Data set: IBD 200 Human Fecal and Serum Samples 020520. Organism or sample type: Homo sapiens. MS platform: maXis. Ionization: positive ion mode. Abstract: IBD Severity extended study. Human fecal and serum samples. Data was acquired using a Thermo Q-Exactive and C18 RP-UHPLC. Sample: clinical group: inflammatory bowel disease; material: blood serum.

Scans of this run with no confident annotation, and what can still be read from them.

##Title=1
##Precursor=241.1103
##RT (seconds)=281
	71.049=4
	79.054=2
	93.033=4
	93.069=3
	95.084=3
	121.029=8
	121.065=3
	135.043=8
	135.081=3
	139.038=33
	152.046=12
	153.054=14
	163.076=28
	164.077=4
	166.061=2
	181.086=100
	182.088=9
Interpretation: [M+H]+ of C12H16O5; best candidate, uncertain: CMPF, CCCc1oc(CCC(=O)O)c(C(=O)O)c1C. Likely class: Fatty Acyls. Confidence 0.67.
Candidates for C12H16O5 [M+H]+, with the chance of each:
  CMPF, CCCc1oc(CCC(=O)O)c(C(=O)O)c1C 0.67
  3-methyl-5-carboxypropyl-2-furanpropanoic acid, Cc1cc(CCCC(=O)O)oc1CCC(=O)O 0.04
  none of these 0.29
Peak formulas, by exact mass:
  m/z 93.033 C6H5O+ loss of C6H12O4
  m/z 121.029 C7H5O2+ loss of C5H12O3
  m/z 135.043 C8H7O2+ loss of C4H10O3
  m/z 139.038 C7H7O3+ loss of C5H10O2
  m/z 153.054 C8H9O3+ loss of C4H8O2
  m/z 163.076 C10H11O2+ loss of C2H6O3
  m/z 181.086 C10H13O3+ loss of C2H4O2

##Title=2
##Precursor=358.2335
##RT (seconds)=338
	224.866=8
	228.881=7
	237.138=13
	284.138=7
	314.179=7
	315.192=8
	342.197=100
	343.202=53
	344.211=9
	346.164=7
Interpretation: Ion formula probably C24H28N3+. Confidence 0.77.
Candidates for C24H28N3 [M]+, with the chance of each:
  CNc1ccc(C(=C2C=CC(=[N+](C)C)C=C2)c2ccc(N(C)C)cc2)cc1 0.14
  none of these 0.86
Peak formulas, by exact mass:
  m/z 237.138 C16H17N2+ loss of C8H11N
  m/z 342.197 C23H24N3+ loss of CH4
  m/z 344.211 C23H26N3+ loss of CH2

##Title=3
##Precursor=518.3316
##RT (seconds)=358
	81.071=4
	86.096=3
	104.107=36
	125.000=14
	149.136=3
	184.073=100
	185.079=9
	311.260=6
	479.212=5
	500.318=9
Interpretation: Likely formula C26H48NO7P ([M+H]+, ion C26H49NO7P+). Likely class: Glycerophospholipids. Confidence 0.89.
Peak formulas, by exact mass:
  m/z 104.107 C5H14NO+
  m/z 125.000 C2H6O4P+
  m/z 311.260 C19H35O3+
  m/z 500.318 C26H47NO6P+ loss of H2O

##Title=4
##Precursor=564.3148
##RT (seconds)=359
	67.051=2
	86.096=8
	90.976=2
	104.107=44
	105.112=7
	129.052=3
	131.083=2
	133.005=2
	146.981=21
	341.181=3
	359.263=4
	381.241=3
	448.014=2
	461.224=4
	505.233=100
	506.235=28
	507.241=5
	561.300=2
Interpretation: Likely the lipid LPC 20:5 (C28H48NO7P, [M+Na]+). Confidence 0.72.
Peak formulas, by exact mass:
  m/z 86.096 C5H12N+
  m/z 104.107 C5H14NO+
  m/z 146.981 C2H5NaO4P+
  m/z 505.233 C25H39NaO7P+ loss of C3H9N

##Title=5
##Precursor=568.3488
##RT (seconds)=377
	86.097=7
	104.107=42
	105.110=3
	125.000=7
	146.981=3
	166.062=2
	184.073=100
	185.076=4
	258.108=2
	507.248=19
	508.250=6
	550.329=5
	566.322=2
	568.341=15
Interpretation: Likely the lipid LPC 22:6 (C30H50NO7P, [M+H]+). Confidence 0.86.
Peak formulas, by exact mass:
  m/z 86.097 C5H12N+
  m/z 104.107 C5H14NO+
  m/z 125.000 C2H6O4P+
  m/z 550.329 C30H49NO6P+ loss of H2O
  m/z 568.341 precursor

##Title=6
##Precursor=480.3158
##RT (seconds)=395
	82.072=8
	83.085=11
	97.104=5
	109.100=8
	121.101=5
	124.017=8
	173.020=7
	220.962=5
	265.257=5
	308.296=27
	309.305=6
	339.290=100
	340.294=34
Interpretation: A weak lead: LPE 18:1, C23H46NO7P, [M+H]+. Confidence 0.60.
Peak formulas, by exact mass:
  m/z 83.085 C6H11+
  m/z 109.100 C8H13+
  m/z 121.101 C9H13+
  m/z 173.020 C3H10O6P+
  m/z 308.296 C20H38NO+ loss of C3H9O6P
  m/z 339.290 C21H39O3+ loss of C2H8NO4P

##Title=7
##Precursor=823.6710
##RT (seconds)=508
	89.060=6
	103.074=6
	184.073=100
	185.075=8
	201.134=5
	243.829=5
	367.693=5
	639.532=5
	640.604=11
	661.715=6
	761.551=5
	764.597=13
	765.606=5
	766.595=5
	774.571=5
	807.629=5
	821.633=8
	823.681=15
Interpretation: Ion formula probably C46H93N2NaO6P+. Confidence 0.89.
Peak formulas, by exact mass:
  m/z 103.074 C5H11O2+
  m/z 764.597 C43H84NNaO6P+ loss of C3H9N
  m/z 765.606 C44H87NaO6P+ loss of C2H6N2
  m/z 807.629 C45H89N2NaO6P+ loss of CH4

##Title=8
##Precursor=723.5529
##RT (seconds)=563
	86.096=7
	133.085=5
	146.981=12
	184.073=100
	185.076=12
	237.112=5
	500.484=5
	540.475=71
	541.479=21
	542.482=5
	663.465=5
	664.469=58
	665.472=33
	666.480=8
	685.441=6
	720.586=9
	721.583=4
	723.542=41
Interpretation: Ion formula probably C39H77N2NaO6P+. Confidence 0.79.
Peak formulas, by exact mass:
  m/z 86.096 C5H12N+
  m/z 663.465 C37H69NaO6P+ loss of C2H8N2
  m/z 664.469 C36H68NNaO6P+ loss of C3H9N
  m/z 666.480 C36H70NNaO6P+ loss of C3H7N
  m/z 723.542 precursor
